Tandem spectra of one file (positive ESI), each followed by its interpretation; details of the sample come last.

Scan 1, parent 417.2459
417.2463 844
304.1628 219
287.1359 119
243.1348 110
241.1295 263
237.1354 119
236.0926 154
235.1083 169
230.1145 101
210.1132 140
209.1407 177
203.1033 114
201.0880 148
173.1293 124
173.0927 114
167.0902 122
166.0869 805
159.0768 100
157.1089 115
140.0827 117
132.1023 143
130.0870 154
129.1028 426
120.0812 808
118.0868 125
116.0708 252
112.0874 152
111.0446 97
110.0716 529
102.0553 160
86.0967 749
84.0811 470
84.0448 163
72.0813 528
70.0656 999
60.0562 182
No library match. No formula scored well. Fragments with one fitting formula: 173.1293 C8H17N2O2+, 173.0927 C7H13N2O3+, 166.0869 C9H12NO2+, 159.0768 C6H11N2O3+, 157.1089 C6H13N4O+, 140.0827 C6H10N3O+, 132.1023 C6H14NO2+, 130.0870 C6H12NO2+, 129.1028 C6H13N2O+, 120.0812 C8H10N+, 118.0868 C5H12NO2+, 116.0708 C5H10NO2+, 112.0874 C5H10N3+, 111.0446 C6H7O2+, 110.0716 C5H8N3+, 102.0553 C4H8NO2+, 86.0967 C5H12N+, 84.0811 C5H10N+, 84.0448 C4H6NO+, 72.0813 C4H10N+, 70.0656 C4H8N+. tR 0.5 min.

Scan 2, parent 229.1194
229.1190 999 C10H17N2O4+ precursor
212.1038 189
212.0927 92 C10H14NO4+ (loss of NH3)
211.1084 208 C10H15N2O3+ (loss of H2O)
200.1165 86
200.1040 136
196.0612 86
194.0822 109 C10H12NO3+ (loss of H2O + NH3)
193.0980 113 C10H13N2O2+ (loss of 2 H2O)
184.1089 457
183.1135 517 C9H15N2O2+ (loss of CH2O2)
175.0871 75 C10H11N2O+ (loss of 3 H2O)
166.0867 81 C9H12NO2+ (loss of CH5NO2)
165.1027 72 C9H13N2O+ (loss of CH2O2 + H2O)
159.0768 115 C6H11N2O3+ (loss of C4H6O)
144.0773 169
142.0868 78 C7H12NO2+ (loss of C3H5NO2)
141.0664 77 C6H9N2O2+ (loss of C4H8O2)
139.0872 137 C7H11N2O+ (loss of C3H6O3)
118.0866 241 C5H12NO2+
116.0710 192 C5H10NO2+
115.0870 138 C5H11N2O+
114.0918 69 C6H12NO+
114.0666 91
100.0759 502 C5H10NO+
98.0603 172 C5H8NO+
90.0552 76 C3H8NO2+
87.0443 150 C4H7O2+
86.0967 112 C5H12N+
86.0603 116 C4H8NO+
84.0811 86 C5H10N+
84.0447 407 C4H6NO+
83.0606 72 C4H7N2+
81.0338 159 C5H5O+
72.0812 462 C4H10N+
70.0656 395 C4H8N+
Ion C10H17N2O4+, likely [M+H]+ of C10H16N2O4; structure open. Class: Carboxylic acids and derivatives. tR 0.4 min.

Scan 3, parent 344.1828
231.0980 218 C9H15N2O5+
229.1194 105 C10H17N2O4+
201.1243 107 C9H17N2O3+
200.1405 46 C9H18N3O2+
200.1293 62 C10H18NO3+
196.0612 54 C9H10NO4+
183.1136 157 C9H15N2O2+
182.1292 60 C9H16N3O+
129.1029 59 C6H13N2O+
118.0867 221 C5H12NO2+
116.0711 999 C5H10NO2+
110.0718 55 C5H8N3+
86.0967 504 C5H12N+
84.0811 68 C5H10N+
72.0812 183 C4H10N+
70.0656 285 C4H8N+
Tentatively Leu-Asp-Pro, CC(C)CC(N)C(=O)NC(CC(=O)O)C(=O)N1CCCC1C(=O)O or a related isomer (C15H25N3O6, [M+H]+). tR 0.8 min.
Possible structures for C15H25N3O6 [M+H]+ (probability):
  17% Leu-Asp-Pro, CC(C)CC(N)C(=O)NC(CC(=O)O)C(=O)N1CCCC1C(=O)O
  8% Ile-Asp-Pro, CCC(C)C(N)C(=O)NC(CC(=O)O)C(=O)N1CCCC1C(=O)O
  75% other

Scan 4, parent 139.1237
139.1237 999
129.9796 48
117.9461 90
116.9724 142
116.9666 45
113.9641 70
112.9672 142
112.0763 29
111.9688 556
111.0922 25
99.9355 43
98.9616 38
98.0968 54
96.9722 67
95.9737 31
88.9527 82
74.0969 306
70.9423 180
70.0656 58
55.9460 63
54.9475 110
Tentative composition C8H15N2+. This spectrum alone may not be enough to confirm it. tR 0.2 min.

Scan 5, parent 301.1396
301.1381 296 C13H21N2O6+ precursor
284.1337 179
283.1296 999 C13H19N2O5+ (loss of H2O)
239.1033 164 C11H15N2O4+ (loss of C2H6O2)
227.1031 282 C10H15N2O4+ (loss of C3H6O2)
215.1396 442 C10H19N2O3+ (loss of C3H2O3)
209.0929 75 C10H13N2O3+ (loss of C3H8O3)
200.1403 191
185.0930 234 C8H13N2O3+
183.1135 59 C9H15N2O2+
181.0975 79 C9H13N2O2+
173.0386 105
166.0870 75 C9H12NO2+
158.0928 92
158.0819 137 C7H12NO3+
157.0976 378 C7H13N2O2+
155.1185 57 C8H15N2O+
140.0713 393 C7H10NO2+
137.0465 106
130.0869 52 C6H12NO2+
129.1029 51 C6H13N2O+
128.0712 806 C6H10NO2+
120.0814 63 C8H10N+
118.0867 78 C5H12NO2+
116.0711 602 C5H10NO2+
112.0761 83 C6H10NO+
101.0600 56 C5H9O2+
100.0760 55 C5H10NO+
98.0604 190 C5H8NO+
96.0446 51 C5H6NO+
86.0967 280 C5H12N+
84.0811 134 C5H10N+
84.0447 152 C4H6NO+
72.0812 182 C4H10N+
70.0656 775 C4H8N+
60.0450 69 C2H6NO+
Ion C13H21N2O6+, likely [M+H]+ of C13H20N2O6; structure open. tR 0.5 min.

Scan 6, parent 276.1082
260.1064 65
258.1341 112
230.1393 70
186.0769 108 C8H12NO4+ (loss of C3H6O3)
168.0661 141 C8H10NO3+
159.1133 68
159.0282 69
156.0772 138
144.0661 216 C6H10NO3+
143.1184 53
139.0589 80
138.0556 999 C7H8NO2+
132.1025 64 C6H14NO2+
130.0869 41 C6H12NO2+
129.1027 169
126.0555 258 C6H8NO2+
121.0652 48 C8H9O+
110.0717 64
98.0603 75 C5H8NO+
96.0447 52 C5H6NO+
86.0967 97 C5H12N+
86.0603 102 C4H8NO+
84.0811 86 C5H10N+
84.0447 133 C4H6NO+
72.0812 94 C4H10N+
70.0656 66 C4H8N+
[M+H-H2O]+ of C11H19NO8; best candidate, uncertain: N-Acetylmuramic Acid, CC(=O)NC1C(O)OC(CO)C(O)C1OC(C)C(=O)O. Class: Organooxygen compounds. tR 0.4 min.
Possible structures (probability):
  69% N-Acetylmuramic Acid, CC(=O)NC1C(O)OC(CO)C(O)C1OC(C)C(=O)O as [M+H-H2O]+
  17% CC(O)=NC1C2OCC(O2)C(O)C1OC(C)C(=O)O as [M+H]+
  14% other

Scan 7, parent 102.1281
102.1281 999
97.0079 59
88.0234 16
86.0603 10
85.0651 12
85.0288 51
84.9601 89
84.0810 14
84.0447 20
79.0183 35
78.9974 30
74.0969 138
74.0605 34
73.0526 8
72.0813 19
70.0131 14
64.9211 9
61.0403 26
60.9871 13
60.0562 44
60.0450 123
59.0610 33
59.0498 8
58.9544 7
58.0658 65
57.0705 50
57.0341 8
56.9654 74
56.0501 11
Ion C6H16N+, likely [M+H]+ of C6H15N; structure open. tR 0.2 min.

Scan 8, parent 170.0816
170.0816 743 C8H12NO3+ precursor
153.0551 41 C8H9O3+ (loss of NH3)
152.0711 235 C8H10NO2+ (loss of H2O)
148.9776 72
143.1184 84
142.0869 158 C7H12NO2+ (loss of CO)
139.1064 83
138.1032 999
130.9669 121
129.1028 154
126.0555 68 C6H8NO2+ (loss of C2H4O)
125.0796 58
125.0603 66 C7H9O2+ (loss of CH3NO)
124.0762 567 C7H10NO+ (loss of CH2O2)
114.0917 59 C6H12NO+ (loss of C2O2)
109.0651 46 C7H9O+ (loss of CH3NO2)
96.0810 122 C6H10N+ (loss of C2H2O3)
89.0712 133
86.0967 375 C5H12N+ (loss of C3O3)
84.0810 43 C5H10N+ (loss of C3H2O3)
84.0446 50 C4H6NO+ (loss of C4H6O2)
82.0654 47 C5H8N+ (loss of C3H4O3)
81.0702 53 C6H9+ (loss of C2H3NO3)
72.0448 68 C3H6NO+ (loss of C5H6O2)
70.0656 317 C4H8N+
Composition C8H12NO3+; not identified further. tR 0.7 min.

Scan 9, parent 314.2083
314.2081 999 C15H28N3O4+ precursor
292.0482 39
266.0847 40
213.1243 41 C10H17N2O3+
209.0273 136
203.1038 37 C8H15N2O4+
201.1243 42 C9H17N2O3+
197.1293 66 C10H17N2O2+
187.1448 249 C9H19N2O2+
186.1327 65
185.1292 638 C9H17N2O2+
179.0709 159
173.1292 117 C8H17N2O2+
171.1133 171 C8H15N2O2+
170.1181 62 C9H16NO2+
169.1340 36 C9H17N2O+
167.1184 52 C9H15N2O+
156.1024 49 C8H14NO2+
147.0446 156 C9H7O2+
144.1024 106 C7H14NO2+
140.0713 46 C7H10NO2+
137.0604 208 C8H9O2+
130.0868 117 C6H12NO2+
126.0918 79 C7H12NO+
118.0867 157 C5H12NO2+
116.0710 164 C5H10NO2+
112.0761 67 C6H10NO+
110.0716 37 C5H8N3+
108.0811 30 C7H10N+
101.0601 143 C5H9O2+
100.0758 42 C5H10NO+
86.0967 70 C5H12N+
84.0811 140 C5H10N+
72.0812 86 C4H10N+
70.0656 135 C4H8N+
55.0548 43 C4H7+
Ion C15H28N3O4+, likely [M+H]+ of C15H27N3O4; structure open. A better scan would help confirm this. tR 0.6 min.

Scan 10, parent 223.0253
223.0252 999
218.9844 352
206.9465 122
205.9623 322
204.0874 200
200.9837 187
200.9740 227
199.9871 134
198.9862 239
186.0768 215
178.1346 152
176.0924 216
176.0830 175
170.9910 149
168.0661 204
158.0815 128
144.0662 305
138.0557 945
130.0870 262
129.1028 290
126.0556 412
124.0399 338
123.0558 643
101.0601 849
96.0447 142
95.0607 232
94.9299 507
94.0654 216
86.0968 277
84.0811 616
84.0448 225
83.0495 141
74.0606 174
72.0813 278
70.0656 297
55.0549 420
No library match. No formula scored well. Fragments with one fitting formula: 144.0662 C6H10NO3+, 123.0558 C6H7N2O+, 96.0447 C5H6NO+, 95.0607 C5H7N2+, 84.0448 C4H6NO+, 83.0495 C5H7O+. tR 0.3 min.

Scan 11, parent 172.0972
172.0972 447 C8H14NO3+ precursor
156.1387 433
155.0708 104 C8H11O3+ (loss of NH3)
154.0866 137 C8H12NO2+ (loss of H2O)
149.9617 140
148.9775 285
144.1025 365 C7H14NO2+ (loss of CO)
143.1184 134
130.9671 422
130.0504 87 C5H8NO3+ (loss of C3H6)
129.1027 186
128.0712 157 C6H10NO2+ (loss of C2H4O)
127.0871 427
127.0759 100 C7H11O2+ (loss of CH3NO)
127.0395 270 C6H7O3+ (loss of C2H7N)
126.0918 999 C7H12NO+ (loss of CH2O2)
126.0554 291 C6H8NO2+ (loss of C2H6O)
113.0601 83 C6H9O2+ (loss of C2H5NO)
112.0760 87 C6H10NO+ (loss of C2H4O2)
109.0652 87 C7H9O+ (loss of CH5NO2)
107.9505 88
101.0600 307 C5H9O2+ (loss of C3H5NO)
100.0760 197 C5H10NO+ (loss of C3H4O2)
99.0443 83 C5H7O2+ (loss of C3H7NO)
98.0966 159 C6H12N+ (loss of C2H2O3)
98.0603 145 C5H8NO+ (loss of C3H6O2)
89.9401 116
89.0712 149
86.0967 813 C5H12N+ (loss of C3H2O3)
84.0811 272 C5H10N+ (loss of C3H4O3)
84.0446 108 C4H6NO+ (loss of C4H8O2)
72.0811 247 C4H10N+
72.0448 315 C3H6NO+
71.0496 123 C4H7O+
70.0656 173 C4H8N+
55.0549 135 C4H7+
Ion C8H14NO3+, likely [M+H]+ of C8H13NO3; structure open. tR 0.6 min.

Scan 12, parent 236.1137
236.1136 183 C9H18NO6+ precursor
220.0975 210
219.0770 141
204.0874 161 C8H14NO5+ (loss of CH4O)
192.1236 97 C8H18NO4+ (loss of CO2)
192.1138 88
191.0822 371
190.0982 344
186.0769 214 C8H12NO4+ (loss of CH6O2)
168.0660 153 C8H10NO3+ (loss of CH8O3)
150.0594 129
144.0661 394 C6H10NO3+ (loss of C3H8O3)
138.0556 999 C7H8NO2+ (loss of C2H10O4)
137.0716 129
137.0604 100 C8H9O2+ (loss of CH9NO4)
134.0818 99 C5H12NO3+
130.0504 381 C5H8NO3+
126.0555 698 C6H8NO2+
110.0717 227
109.0764 89
108.0447 449 C6H6NO+
101.0600 293 C5H9O2+
98.0603 102 C5H8NO+
96.0447 93 C5H6NO+
88.0760 332 C4H10NO+
87.0443 99 C4H7O2+
86.0967 330 C5H12N+
86.0603 108 C4H8NO+
84.0811 136 C5H10N+
84.0447 393 C4H6NO+
74.0605 149 C3H8NO+
72.0812 153 C4H10N+
70.0656 412 C4H8N+
60.0450 212 C2H6NO+
56.0501 108 C3H6N+
55.0549 153 C4H7+
Tentatively Methyl 2-acetamido-2-deoxy-glucopyranoside, COC1OC(CO)C(O)C(O)C1NC(C)=O or a related isomer (C9H17NO6, [M+H]+). Class: Organooxygen compounds. tR 0.3 min.
Possible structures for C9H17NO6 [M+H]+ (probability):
  19% Methyl 2-acetamido-2-deoxy-glucopyranoside, COC1OC(CO)C(O)C(O)C1NC(C)=O
  3% COC1C(O)C(CO)OC(O)C1NC(C)=O
  78% other

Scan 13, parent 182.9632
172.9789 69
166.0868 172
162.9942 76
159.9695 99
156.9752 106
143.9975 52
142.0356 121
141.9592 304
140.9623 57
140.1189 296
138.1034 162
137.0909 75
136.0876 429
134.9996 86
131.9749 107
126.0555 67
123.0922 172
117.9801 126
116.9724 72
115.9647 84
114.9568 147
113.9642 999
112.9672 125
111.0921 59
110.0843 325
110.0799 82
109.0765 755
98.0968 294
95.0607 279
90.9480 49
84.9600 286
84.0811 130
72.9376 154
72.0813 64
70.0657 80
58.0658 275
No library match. No formula scored well. tR 0.2 min.

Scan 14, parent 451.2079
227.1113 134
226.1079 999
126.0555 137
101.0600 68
Possibly a dimer of the ion at 226.1079. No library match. No formula scored well. Fragments with one fitting formula: 126.0555 C6H8NO2+, 101.0600 C5H9O2+. tR 0.8 min.

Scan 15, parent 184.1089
184.1089 999 C8H14N3O2+ precursor
167.1013 97
166.0980 928 C8H12N3O+ (loss of H2O)
166.0505 155
140.0713 111 C7H10NO2+ (loss of CH4N2)
138.0556 67 C7H8NO2+ (loss of CH6N2)
113.9642 41
112.0761 39 C6H10NO+ (loss of C2H4N2O)
99.0444 61 C5H7O2+ (loss of C3H7N3)
98.0716 89 C4H8N3+ (loss of C4H6O2)
86.0967 62 C5H12N+ (loss of C3H2N2O2)
Tentative composition C8H14N3O2+. tR 0.5 min.

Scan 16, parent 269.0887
253.1552 41
211.1085 51
170.0817 48 C8H12NO3+ (loss of C2HN3O2)
152.0572 244
138.0498 74
137.0465 999 C5H5N4O+
110.0717 54 C5H8N3+
101.0601 41 C5H9O2+
[M+H]+ of C10H12N4O5; best candidate, uncertain: Inosine, O=c1nc[nH]c2c1ncn2C1OC(CO)C(O)C1O. Class: Purine nucleosides. tR 0.4 min.
Possible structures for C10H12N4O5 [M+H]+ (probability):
  68% Inosine, O=c1nc[nH]c2c1ncn2C1OC(CO)C(O)C1O
  4% Allopurinol riboside, OCC1OC(n2ncc3c(O)ncnc32)C(O)C1O
  28% other

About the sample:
Source: Homo sapiens
Instrument: Q Exactive
Sample: extract: methanol-water (1:1); method: Q Exactive, C18 reverse phase, positive mode; material form: aqueous; treatment: vegan diet; material: feces
Dataset: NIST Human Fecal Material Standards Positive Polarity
